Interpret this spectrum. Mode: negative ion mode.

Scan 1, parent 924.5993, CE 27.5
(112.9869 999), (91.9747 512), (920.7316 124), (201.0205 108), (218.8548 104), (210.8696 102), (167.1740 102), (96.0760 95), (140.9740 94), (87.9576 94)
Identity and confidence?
Best ion formula, uncertain: C48H88NNaO12P-. Another ion of the same compound would help confirm this. RT 12.8 min.
Peak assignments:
112.9869: C2H2NaO4-

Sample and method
MS platform: Thermo Q Exactive Orbitrap
This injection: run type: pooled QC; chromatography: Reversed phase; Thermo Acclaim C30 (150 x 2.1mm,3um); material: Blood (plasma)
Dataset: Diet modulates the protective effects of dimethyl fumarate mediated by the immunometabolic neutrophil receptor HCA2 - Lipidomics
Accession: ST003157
